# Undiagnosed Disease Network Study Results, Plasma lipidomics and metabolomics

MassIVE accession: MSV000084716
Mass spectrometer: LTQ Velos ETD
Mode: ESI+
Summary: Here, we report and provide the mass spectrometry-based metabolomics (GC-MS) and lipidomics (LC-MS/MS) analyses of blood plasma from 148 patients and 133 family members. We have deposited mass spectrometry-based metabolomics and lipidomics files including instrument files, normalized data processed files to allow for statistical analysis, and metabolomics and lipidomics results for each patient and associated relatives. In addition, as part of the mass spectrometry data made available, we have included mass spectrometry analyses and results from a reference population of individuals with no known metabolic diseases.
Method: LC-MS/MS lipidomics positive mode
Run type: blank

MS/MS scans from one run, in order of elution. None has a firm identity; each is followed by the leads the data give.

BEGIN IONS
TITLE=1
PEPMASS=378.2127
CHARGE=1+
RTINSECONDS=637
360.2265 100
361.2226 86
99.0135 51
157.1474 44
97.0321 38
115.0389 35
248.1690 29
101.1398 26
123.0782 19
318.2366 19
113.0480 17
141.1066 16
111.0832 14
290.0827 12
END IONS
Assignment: Small ions: 115.0389 C5H7O3+.

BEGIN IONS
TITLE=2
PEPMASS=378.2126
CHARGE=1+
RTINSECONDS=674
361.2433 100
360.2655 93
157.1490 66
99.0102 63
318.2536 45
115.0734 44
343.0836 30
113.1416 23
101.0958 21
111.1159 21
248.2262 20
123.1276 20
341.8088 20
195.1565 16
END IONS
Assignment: Small ions: 111.1159 C8H15+.

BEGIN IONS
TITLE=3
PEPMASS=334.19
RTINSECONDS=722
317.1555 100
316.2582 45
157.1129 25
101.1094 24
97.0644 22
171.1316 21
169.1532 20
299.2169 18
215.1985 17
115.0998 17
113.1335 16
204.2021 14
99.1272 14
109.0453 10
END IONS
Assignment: Small ions: 113.1335 C8H17+.

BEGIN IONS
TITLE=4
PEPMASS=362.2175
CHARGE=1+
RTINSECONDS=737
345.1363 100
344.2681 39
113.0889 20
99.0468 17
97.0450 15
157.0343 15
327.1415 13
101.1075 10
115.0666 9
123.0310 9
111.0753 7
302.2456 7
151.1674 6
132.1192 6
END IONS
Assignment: Small ions: 101.1075 C5H13N2+.

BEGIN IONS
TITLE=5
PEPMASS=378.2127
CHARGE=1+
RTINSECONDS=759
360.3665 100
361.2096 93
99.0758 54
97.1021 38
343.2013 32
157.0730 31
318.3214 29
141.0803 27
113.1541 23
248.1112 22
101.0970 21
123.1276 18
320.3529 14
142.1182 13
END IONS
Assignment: Small ions: 101.0970 C6H13O+, 97.1021 C7H13+.

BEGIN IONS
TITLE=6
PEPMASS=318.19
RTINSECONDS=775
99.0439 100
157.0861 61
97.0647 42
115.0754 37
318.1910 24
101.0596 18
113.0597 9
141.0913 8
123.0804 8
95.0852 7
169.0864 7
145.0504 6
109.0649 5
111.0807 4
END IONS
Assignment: Small ions: 95.0852 C7H11+.

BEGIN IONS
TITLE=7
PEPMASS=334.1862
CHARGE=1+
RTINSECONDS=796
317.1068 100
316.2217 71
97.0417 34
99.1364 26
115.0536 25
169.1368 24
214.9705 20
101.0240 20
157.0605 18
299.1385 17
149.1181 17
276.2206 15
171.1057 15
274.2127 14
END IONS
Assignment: Small ions: 157.0605 C6H9N2O3+, 149.1181 C7H17O3+, 115.0536 C9H7+, 101.0240 C4H5O3+.

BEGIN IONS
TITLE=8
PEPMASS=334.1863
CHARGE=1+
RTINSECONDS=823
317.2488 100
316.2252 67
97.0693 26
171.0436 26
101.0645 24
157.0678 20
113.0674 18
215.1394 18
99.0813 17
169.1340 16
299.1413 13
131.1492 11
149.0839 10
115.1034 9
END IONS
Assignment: Small ions: 169.1340 C9H17N2O+, 99.0813 C6H11O+.

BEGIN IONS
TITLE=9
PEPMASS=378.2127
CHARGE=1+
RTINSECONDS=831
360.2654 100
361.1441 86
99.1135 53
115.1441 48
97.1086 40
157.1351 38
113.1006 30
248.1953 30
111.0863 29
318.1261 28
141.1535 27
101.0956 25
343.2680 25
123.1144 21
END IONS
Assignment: Not annotated.

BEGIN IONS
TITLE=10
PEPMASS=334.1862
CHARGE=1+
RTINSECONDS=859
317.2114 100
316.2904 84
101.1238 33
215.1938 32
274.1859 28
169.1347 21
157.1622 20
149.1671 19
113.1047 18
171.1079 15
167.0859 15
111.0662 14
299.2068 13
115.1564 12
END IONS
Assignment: Small ions: 169.1347 C9H17N2O+, 111.0662 C4H7N4+.

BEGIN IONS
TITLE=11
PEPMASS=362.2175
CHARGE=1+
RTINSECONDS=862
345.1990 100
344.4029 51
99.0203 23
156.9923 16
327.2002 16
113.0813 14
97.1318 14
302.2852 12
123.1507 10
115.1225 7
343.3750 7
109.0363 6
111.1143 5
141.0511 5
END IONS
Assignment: Small ions: 115.1225 C6H15N2+, 113.0813 C4H9N4+.

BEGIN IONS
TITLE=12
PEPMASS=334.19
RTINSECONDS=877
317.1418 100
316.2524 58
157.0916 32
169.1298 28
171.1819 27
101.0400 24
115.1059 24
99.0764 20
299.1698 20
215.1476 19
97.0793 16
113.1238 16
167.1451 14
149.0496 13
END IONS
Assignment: Unassigned.

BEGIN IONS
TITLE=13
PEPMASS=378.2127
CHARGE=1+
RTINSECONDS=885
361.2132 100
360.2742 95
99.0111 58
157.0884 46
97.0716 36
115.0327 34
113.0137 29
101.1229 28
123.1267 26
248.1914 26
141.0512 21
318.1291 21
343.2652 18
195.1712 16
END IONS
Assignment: Not annotated.

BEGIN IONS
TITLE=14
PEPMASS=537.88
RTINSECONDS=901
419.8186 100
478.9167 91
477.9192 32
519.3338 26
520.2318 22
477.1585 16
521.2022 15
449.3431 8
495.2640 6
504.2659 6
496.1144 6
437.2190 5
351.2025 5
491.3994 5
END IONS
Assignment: Reads as inorganic or metal-containing ion. A better scan would help confirm this.

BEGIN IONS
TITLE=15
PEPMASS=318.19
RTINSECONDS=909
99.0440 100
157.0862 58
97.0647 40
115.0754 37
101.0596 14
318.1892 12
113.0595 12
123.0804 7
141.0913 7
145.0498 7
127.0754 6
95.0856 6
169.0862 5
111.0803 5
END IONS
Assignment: Small ions: 95.0856 C7H11+.

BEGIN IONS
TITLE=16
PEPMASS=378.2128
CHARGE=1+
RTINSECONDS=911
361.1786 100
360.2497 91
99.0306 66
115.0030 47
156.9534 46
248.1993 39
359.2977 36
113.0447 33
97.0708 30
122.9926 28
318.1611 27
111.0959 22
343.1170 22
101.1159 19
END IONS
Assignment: Small ions: 115.0030 C4H3O4+.

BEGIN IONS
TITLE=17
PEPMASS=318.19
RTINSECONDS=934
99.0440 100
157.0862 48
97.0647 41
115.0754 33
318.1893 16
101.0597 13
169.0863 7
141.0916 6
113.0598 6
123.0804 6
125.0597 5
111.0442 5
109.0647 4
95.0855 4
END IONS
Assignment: Small ions: 141.0916 C8H13O2+.

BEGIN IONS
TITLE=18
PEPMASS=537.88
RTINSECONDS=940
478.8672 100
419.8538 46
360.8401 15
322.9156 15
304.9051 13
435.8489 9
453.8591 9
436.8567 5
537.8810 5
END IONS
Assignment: Reads as inorganic or metal-containing ion.

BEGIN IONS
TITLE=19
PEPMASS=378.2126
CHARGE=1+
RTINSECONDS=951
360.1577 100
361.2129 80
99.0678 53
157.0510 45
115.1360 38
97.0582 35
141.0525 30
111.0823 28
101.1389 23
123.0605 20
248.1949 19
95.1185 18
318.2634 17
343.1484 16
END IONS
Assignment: Unassigned.

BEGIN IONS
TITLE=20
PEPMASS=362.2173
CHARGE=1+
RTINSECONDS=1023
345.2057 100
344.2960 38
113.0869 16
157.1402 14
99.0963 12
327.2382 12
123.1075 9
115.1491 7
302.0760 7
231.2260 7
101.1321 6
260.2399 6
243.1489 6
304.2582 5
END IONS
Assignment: Small ions: 115.1491 C8H19+, 101.1321 C7H17+.

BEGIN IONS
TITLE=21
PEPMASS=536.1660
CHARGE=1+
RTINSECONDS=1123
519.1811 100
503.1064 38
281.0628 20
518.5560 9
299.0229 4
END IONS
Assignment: Reads as siloxane background ion. A better scan would help confirm this.

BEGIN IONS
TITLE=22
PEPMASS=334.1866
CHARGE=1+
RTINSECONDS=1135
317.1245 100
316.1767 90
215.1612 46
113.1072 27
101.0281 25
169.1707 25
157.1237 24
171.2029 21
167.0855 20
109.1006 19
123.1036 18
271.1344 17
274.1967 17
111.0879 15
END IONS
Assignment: Small ions: 169.1707 C10H21N2+, 113.1072 C6H13N2+, 109.1006 C8H13+.

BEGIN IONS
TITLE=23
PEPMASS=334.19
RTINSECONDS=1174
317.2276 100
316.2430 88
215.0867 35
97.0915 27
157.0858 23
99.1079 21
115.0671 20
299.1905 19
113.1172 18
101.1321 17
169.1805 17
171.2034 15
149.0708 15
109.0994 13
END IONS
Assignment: Small ions: 101.1321 C7H17+.

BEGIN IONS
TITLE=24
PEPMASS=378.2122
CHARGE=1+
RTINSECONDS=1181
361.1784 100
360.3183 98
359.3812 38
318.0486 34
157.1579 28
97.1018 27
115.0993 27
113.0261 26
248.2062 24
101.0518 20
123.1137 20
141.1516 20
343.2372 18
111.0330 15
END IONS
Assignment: Small ions: 97.1018 C7H13+.

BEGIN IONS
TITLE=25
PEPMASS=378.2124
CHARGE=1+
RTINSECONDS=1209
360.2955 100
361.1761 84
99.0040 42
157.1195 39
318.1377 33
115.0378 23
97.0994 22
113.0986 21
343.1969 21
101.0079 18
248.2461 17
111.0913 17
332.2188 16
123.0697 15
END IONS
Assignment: Small ions: 111.0913 C6H11N2+.

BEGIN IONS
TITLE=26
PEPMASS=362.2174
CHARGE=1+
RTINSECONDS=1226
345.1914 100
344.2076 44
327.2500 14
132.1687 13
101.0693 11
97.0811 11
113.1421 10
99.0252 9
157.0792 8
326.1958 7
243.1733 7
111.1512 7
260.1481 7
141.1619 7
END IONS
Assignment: No annotation.

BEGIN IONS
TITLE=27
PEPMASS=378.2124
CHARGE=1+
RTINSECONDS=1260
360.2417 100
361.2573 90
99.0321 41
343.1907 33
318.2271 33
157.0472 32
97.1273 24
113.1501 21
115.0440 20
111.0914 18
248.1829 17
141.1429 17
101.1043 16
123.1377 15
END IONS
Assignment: Small ions: 111.0914 C6H11N2+.

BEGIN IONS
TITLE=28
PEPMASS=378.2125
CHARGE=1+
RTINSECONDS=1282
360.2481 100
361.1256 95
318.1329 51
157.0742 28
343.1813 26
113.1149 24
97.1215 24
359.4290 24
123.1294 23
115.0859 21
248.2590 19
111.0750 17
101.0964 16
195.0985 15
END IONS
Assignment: Small ions: 115.0859 C5H11N2O+, 101.0964 C6H13O+.

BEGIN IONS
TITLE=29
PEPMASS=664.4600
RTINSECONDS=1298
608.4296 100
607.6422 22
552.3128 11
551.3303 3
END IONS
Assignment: Ion formula probably C42H64O4P+. What was isolated is the M+1 isotope of that ion.
